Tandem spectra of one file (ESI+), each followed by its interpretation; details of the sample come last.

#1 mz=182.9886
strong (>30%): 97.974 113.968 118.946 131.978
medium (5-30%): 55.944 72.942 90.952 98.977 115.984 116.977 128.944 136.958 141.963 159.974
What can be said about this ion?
Reads as inorganic or metal-containing ion. This scan alone may not settle the call. Estimated probability 0.74. RT 0.1 min.

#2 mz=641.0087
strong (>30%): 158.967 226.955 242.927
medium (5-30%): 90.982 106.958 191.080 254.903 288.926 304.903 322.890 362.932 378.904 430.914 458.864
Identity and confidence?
Reads as inorganic or metal-containing ion. Estimated probability 0.80. RT 0.3 min.

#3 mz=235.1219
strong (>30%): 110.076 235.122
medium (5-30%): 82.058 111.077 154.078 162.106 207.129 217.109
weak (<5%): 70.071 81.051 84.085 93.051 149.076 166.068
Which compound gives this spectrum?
Composition C11H15N4O2+; not identified further. This scan alone may not settle the call. Much of the strong signal is not assigned to this ion. RT 0.5 min.

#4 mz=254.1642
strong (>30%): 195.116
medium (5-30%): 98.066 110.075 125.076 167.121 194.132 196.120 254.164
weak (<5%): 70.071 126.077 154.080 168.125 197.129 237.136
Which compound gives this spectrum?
Tentative composition C11H20N5O2+. This scan alone may not settle the call. Much of the strong signal is not assigned to this ion. RT 0.5 min.

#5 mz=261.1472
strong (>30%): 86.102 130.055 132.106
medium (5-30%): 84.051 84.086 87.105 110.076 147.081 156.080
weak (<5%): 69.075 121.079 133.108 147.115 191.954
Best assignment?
Tentative composition C11H21N2O5+. This scan alone may not settle the call. Much of the strong signal is not assigned to this ion. RT 0.6 min.

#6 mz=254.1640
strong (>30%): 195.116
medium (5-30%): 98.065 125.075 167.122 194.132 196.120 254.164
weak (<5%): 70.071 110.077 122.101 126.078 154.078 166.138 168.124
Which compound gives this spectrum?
Composition C11H20N5O2+; not identified further. This scan alone may not settle the call. Much of the strong signal is not assigned to this ion. RT 0.9 min.

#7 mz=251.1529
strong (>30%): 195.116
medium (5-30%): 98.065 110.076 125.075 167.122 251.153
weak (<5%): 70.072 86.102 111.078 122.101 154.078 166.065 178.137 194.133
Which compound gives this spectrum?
Tentative composition C12H19N4O2+. This scan alone may not settle the call. Much of the strong signal is not assigned to this ion. RT 0.9 min.

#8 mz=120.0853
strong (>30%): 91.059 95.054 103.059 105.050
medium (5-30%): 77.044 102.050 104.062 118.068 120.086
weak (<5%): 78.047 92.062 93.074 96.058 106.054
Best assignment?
Tentative composition C5H14NS+. The call may need more than this one scan. Much of the strong signal is not assigned to this ion. RT 0.9 min.

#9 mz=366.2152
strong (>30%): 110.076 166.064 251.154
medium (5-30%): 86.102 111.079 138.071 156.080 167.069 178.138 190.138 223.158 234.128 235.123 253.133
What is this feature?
Composition C17H28N5O4+; not identified further. This scan alone may not settle the call. RT 1.0 min.

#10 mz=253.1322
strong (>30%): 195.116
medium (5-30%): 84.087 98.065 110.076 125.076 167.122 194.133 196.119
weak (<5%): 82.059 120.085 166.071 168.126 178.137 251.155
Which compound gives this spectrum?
Tentative composition C11H17N4O3+. The call may need more than this one scan. Much of the strong signal is not assigned to this ion. RT 1.0 min.

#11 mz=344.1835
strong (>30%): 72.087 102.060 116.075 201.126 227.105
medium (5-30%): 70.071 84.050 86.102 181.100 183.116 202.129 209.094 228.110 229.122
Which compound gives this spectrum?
Tentative composition C15H26N3O6+. Much of the strong signal is not assigned to this ion. RT 1.0 min.

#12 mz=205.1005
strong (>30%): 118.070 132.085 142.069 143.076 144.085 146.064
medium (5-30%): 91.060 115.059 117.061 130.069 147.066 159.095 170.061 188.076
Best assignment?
C11H13N2O2+; most likely C11H12N2O2 as [M+H]+. No structure assigned. Much of the strong signal is not assigned to this ion. RT 1.1 min.

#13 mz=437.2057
strong (>30%): 136.080 203.106 [C13H15O2+]
medium (5-30%): 70.072 110.076 156.080 [C11H10N+] 204.109 207.114 [C11H15N2O2+]
weak (<5%): 95.068 137.084 157.088 213.128
Annotation?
C20H29N4O7+; most likely C20H28N4O7 as [M+H]+. No structure assigned. Likely class: Polypeptides. This scan alone may not settle the call. Estimated probability 0.85. RT 1.1 min.
Ranked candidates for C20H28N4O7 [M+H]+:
CC(NC(=O)C(N)Cc1ccc(O)cc1)C(=O)N1CCCC1C(=O)NC(CO)C(=O)O (in silico) 0.12
CC(N)C(=O)NC(Cc1ccc(O)cc1)C(=O)N1CCCC1C(=O)NC(CO)C(=O)O (in silico) 0.03
none of these 0.85

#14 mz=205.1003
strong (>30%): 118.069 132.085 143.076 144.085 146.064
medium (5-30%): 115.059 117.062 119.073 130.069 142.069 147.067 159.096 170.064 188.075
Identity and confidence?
C11H13N2O2+; most likely C11H12N2O2 as [M+H]+. No structure assigned. Much of the strong signal is not assigned to this ion. RT 2.2 min.

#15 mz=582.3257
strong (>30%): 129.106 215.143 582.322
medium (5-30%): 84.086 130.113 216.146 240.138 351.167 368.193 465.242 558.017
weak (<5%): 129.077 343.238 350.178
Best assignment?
C26H44N7O8+; most likely C26H43N7O8 as [M+H]+. No structure assigned. RT 2.3 min.

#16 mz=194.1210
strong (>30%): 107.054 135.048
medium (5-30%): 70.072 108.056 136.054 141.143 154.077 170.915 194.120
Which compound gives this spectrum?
Formula candidates: C8H20NO2S+, score 0.31. RT 2.3 min.

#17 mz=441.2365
strong (>30%): 169.137 197.132 [C15H17+] 227.106 [C15H15O2+]
medium (5-30%): 70.071 116.075 147.081 [C10H11O+] 170.141 173.133 [C13H17+] 198.134 201.127 [C14H17O+] 228.109 230.116 244.133 [C15H18NO2+] 326.175
Identity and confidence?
C20H33N4O7+; most likely C20H32N4O7 as [M+H]+. No structure assigned. This scan alone may not settle the call. Estimated probability 0.76. RT 2.6 min.

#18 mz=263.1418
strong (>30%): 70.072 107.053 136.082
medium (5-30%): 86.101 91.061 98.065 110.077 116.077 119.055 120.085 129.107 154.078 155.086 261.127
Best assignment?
Tentative composition C14H19N2O3+. The call may need more than this one scan. Much of the strong signal is not assigned to this ion. RT 2.6 min.

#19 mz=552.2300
strong (>30%): 136.080 203.105
medium (5-30%): 137.085 159.082 [C11H11O+] 187.076 [C12H11O2+] 204.109 366.163 [C12H24N5O8+]
weak (<5%): 70.072 203.074 233.130 244.133 261.123 350.133 360.154
What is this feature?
[M+H]+ of C24H33N5O10; a weak lead is CC(NC(=O)C(N)CC(=O)O)C(=O)NC(Cc1ccc(O)cc1)C(=O)N1CCCC1C(=O)NC(CO)C(=O)O or something close to it. Likely class: Polypeptides. Estimated probability 0.51. RT 2.6 min.
Ranked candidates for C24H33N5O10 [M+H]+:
CC(NC(=O)C(N)CC(=O)O)C(=O)NC(Cc1ccc(O)cc1)C(=O)N1CCCC1C(=O)NC(CO)C(=O)O 0.24
NCC(=O)NC(CCC(=O)O)C(=O)NC(Cc1ccc(O)cc1)C(=O)N1CCCC1C(=O)NC(CO)C(=O)O (in silico) 0.03
none of these 0.73

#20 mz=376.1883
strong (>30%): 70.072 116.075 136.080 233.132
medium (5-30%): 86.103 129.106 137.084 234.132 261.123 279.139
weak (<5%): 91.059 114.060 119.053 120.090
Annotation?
Composition C19H26N3O5+; not identified further. Much of the strong signal is not assigned to this ion. RT 2.6 min.

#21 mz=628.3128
strong (>30%): 244.168 314.119 628.313 [precursor]
medium (5-30%): 104.058 129.107 147.116 [C11H15+] 226.160 [C16H20N+] 238.120 [C11H16N3O3+] 245.171 315.119 315.205 385.154 [C16H25N4O5S+] 625.034
weak (<5%): 141.107
What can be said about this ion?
C27H46N7O8S+; most likely C27H45N7O8S as [M+H]+. No structure assigned. Estimated probability 0.88. RT 2.7 min.
Ranked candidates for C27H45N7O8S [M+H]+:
CSCCC(NC(=O)C(C)NC(=O)C1CCC(=O)N1)C(=O)NC(C)C(=O)N1CCCC1C(=O)NC(CCCCN)C(=O)O (in silico) 0.19
none of these 0.81

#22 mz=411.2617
strong (>30%): 213.127 [C15H17O+]
medium (5-30%): 70.072 72.087 116.075 171.153 214.129
weak (<5%): 117.079 169.137 172.155 197.131 199.147
What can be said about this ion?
[M+H]+ of C20H34N4O5; a weak lead is CC(C)C(N)C(=O)NC(C(=O)N1CCCC1C(=O)N1CCCC1C(=O)O)C(C)C or something close to it. Likely class: Polypeptides. This scan alone may not settle the call. Estimated probability 0.65. RT 2.7 min.
Ranked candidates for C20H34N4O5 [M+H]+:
CC(C)C(N)C(=O)NC(C(=O)N1CCCC1C(=O)N1CCCC1C(=O)O)C(C)C 0.65
none of these 0.35

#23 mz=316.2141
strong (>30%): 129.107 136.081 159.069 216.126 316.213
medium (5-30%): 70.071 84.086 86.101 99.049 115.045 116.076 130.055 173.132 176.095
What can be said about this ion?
Tentative composition C16H30NO5+. This scan alone may not settle the call. Much of the strong signal is not assigned to this ion. RT 2.7 min.

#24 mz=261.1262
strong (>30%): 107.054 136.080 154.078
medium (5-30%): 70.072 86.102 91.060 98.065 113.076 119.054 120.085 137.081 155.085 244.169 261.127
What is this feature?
Tentative composition C14H17N2O3+. This scan alone may not settle the call. Much of the strong signal is not assigned to this ion. RT 2.7 min.

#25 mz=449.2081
strong (>30%): 104.058 116.075 130.091 157.101 [C12H13+] 175.112 [C12H15O+] 185.095 [C13H13O+] 203.107 [C13H15O2+] 247.115 [C15H19OS+]
medium (5-30%): 70.072 86.102 141.072 205.105 [C13H17S+] 244.132 [C15H18NO2+] 316.135
Which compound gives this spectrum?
[M+H]+ of C18H32N4O7S; a weak lead is CSCCC(NC(=O)C(NC(=O)C(N)C(C)O)C(C)O)C(=O)N1CCCC1C(=O)O or something close to it. Estimated probability 0.67. RT 2.8 min.
Ranked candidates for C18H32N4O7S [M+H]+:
CSCCC(NC(=O)C(NC(=O)C(N)C(C)O)C(C)O)C(=O)N1CCCC1C(=O)O 0.67
none of these 0.33

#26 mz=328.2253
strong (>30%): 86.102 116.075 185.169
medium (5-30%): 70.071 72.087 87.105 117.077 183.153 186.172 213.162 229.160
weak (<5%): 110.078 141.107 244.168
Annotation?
Tentative composition C16H30N3O4+. Much of the strong signal is not assigned to this ion. RT 2.8 min.

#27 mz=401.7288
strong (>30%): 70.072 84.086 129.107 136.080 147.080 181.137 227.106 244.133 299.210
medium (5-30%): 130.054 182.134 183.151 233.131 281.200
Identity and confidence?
Not annotated. RT 2.8 min.

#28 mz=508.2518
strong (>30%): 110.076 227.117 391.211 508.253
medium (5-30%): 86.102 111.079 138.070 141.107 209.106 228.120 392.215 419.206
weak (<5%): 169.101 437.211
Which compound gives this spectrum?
C22H34N7O7+; most likely C22H33N7O7 as [M+H]+. No structure assigned. RT 2.8 min.

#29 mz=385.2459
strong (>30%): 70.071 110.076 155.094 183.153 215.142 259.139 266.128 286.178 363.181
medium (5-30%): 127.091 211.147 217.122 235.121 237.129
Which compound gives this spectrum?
Composition C18H33N4O5+; not identified further. This scan alone may not settle the call. Much of the strong signal is not assigned to this ion. RT 2.8 min.

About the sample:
Sample origin: Staphylococcus aureus
Acquired on: maXis
Preparation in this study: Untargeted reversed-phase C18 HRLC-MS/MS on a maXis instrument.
Study design: Untargeted metabolomics of Staphylococcus aureus grown in cation-adjusted Mueller-Hinton broth (CA-MHB) as part of an antimicrobial resistance metabolomics project.
Method: RP-C18 untargeted HRLC-MS/MS, maXis
Medium: CA-MHB
Dataset: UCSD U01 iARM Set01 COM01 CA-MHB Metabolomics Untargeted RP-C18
Tags: UCSD U01
